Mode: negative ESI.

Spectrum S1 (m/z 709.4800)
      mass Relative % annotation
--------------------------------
  279.2334      100.0 C18H31O2-
  277.2207       18.1
  282.1358       14.7
  349.2704       12.0
Call: [M-H]- of C40H71O8P; a weak lead is CCC=CCC=CCC=CCCCCCCCC(=O)OC(COC(=O)CCCCCCCC=CCCCCCCCC)COP(=O)(O)OC or something close to it. A better scan would help confirm this. Eluted at 9.4 min. Collision energy 30.
Chance of each structure for C40H71O8P [M-H]-: CCCCCC=CCC=CCCCCCCCC(=O)OCC(COP(=O)(O)OC)OC(=O)CCCCCCCC=CCC=CCCCCC, p=20%; CCCCC=CCC=CCCCCCCCC(=O)OCC(COP(=O)(O)OCC)OC(=O)CCCCCCCC=CCC=CCCCCC, p=8%; CCC=CCC=CCC=CCCCCCCCC(=O)OC(COC(=O)CCCCCCCC=CCCCCCCCC)COP(=O)(O)OC, p=3%; something else, p=69%

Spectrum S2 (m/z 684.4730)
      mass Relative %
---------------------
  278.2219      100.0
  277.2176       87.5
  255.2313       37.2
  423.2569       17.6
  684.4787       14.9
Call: The ion is C38H68O8P-. What was isolated is the M+1 isotope of that ion. Eluted at 9.8 min. Collision energy 30.

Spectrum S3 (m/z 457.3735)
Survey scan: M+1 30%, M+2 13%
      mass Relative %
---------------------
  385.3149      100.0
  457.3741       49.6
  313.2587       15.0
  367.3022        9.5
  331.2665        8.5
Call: Tentative formulas, best first: C27H53O3S- (73% of fragment height). Eluted at 9.6 min. Collision energy 30.

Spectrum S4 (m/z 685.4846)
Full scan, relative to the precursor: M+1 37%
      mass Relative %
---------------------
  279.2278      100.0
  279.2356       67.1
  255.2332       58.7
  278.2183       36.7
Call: The ion is C38H70O8P-. A better scan would help confirm this. Eluted at 10.1 min. Collision energy 30.

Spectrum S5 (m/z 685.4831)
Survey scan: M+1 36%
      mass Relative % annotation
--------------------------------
  279.2334      100.0 C18H31O2-
  255.2327       29.9 C16H31O2-
  278.2200       25.0
  277.2176       16.8 C18H29O2-
Call: Tentatively the lipid PA 35:2 (C38H71O8P, [M-H]-). Eluted at 9.8 min. Collision energy 30.

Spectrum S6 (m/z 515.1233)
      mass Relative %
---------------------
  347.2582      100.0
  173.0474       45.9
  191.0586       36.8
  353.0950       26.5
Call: The ion is C25H23O12-. A better scan would help confirm this. Some main peaks are unassigned, so the spectrum may be mixed. Eluted at 9.4 min. Collision energy 30.

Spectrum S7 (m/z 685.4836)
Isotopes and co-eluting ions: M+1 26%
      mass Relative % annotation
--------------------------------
  279.2335      100.0 C18H31O2-
  255.2350       55.3
  219.1932       10.0
  402.3616        9.6
  130.1389        7.8
Call: [M-H]- of C38H71O8P; probably CCCCCC=CCC=CCCCCCCCC(=O)OC(COC(=O)CCCCCCCCCCCCCCC)COP(=O)(O)OC or a near isomer. A better scan would help confirm this. Eluted at 9.5 min. Collision energy 30.
Chance of each structure for C38H71O8P [M-H]-: CCCCCC=CCC=CCCCCCCCC(=O)OC(COC(=O)CCCCCCCCCCCCCCC)COP(=O)(O)OC, p=14%; CCCCCCCC=CCCCCCCCC(=O)OCC(COP(=O)(O)OC)OC(=O)CCCCCCCC=CCCCCCCC, p=5%; CCCCCCC=CCC=CCCCCCCCC(=O)OC(COC(=O)CCCCCCCCCCCCCC)COP(=O)(O)OC, p=4%; something else, p=77%

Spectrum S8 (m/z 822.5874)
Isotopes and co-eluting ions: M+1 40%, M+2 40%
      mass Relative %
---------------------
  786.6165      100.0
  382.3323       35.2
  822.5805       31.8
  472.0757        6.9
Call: Best ion formula, uncertain: C44H85ClNO10-. Another ion of the same compound would help confirm this. Eluted at 9.9 min. Collision energy 30.

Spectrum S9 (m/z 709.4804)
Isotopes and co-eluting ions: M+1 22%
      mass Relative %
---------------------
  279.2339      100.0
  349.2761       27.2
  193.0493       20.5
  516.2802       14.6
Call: Best ion formula, uncertain: C40H70O8P-. A better scan would help confirm this. Eluted at 9.2 min. Collision energy 30.

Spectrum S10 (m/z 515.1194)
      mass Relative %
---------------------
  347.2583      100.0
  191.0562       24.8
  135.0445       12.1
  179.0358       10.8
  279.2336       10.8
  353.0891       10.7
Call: The ion is C25H23O12-. Some main peaks are unassigned, so the spectrum may be mixed. The spectrum may be mixed. Eluted at 9.2 min. Collision energy 30.

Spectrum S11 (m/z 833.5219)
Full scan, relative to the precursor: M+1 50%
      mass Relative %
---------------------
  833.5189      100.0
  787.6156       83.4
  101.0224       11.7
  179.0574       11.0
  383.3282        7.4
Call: The ion is C43H78O13P-. A better scan would help confirm this. Eluted at 10.0 min. Collision energy 30.

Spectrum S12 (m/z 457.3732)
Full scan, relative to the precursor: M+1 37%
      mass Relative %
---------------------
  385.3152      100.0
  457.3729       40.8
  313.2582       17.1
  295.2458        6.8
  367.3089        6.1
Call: Tentative formulas, best first: C27H53O3S- (60% of fragment height). Eluted at 9.8 min. Collision energy 30.

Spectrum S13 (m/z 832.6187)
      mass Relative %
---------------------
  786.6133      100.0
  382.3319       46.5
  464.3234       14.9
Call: Best ion formula, uncertain: C45H86NO12-. The spectrum may be mixed. Eluted at 9.9 min. Collision energy 30.

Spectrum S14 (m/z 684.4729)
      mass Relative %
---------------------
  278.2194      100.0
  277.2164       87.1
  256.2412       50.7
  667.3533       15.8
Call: The ion is C38H68O8P-. Class: Glycerophospholipids. What was isolated is the M+1 isotope of that ion. Eluted at 9.6 min. Collision energy 30.

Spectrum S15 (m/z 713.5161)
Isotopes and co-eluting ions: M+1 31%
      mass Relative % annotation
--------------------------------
  279.2333      100.0 C18H31O2-
  283.2645       34.4 C18H35O2-
  451.2818       16.1 C22H44O7P-
  713.5161       11.5 C40H74O8P- (precursor)
  164.0316        4.3
Call: [M-H]- of C40H75O8P; probably CCCCCC=CCC=CCCCCCCCC(=O)OC(COC(=O)CCCCCCCCCCCCCCCCC)COP(=O)(O)OC or a near isomer. Eluted at 9.5 min. Collision energy 30.
Chance of each structure for C40H75O8P [M-H]-: CCCCCC=CCC=CCCCCCCCC(=O)OC(COC(=O)CCCCCCCCCCCCCCCCC)COP(=O)(O)OC, p=38%; CCCCC=CCC=CCCCCCCCC(=O)OC(COC(=O)CCCCCCCCCCCCCCCCCC)COP(=O)(O)OC, p=4%; something else, p=58%

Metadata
Organism: Ipomoea batatas
MS platform: Shimadzu LCMS-9030
Sample metadata: extract: 80% methanol; material: leaves; method: reversed-phase C18, negative mode, Shimadzu LCMS-9030 qTOF; strain: Blesbok; number: 3
Data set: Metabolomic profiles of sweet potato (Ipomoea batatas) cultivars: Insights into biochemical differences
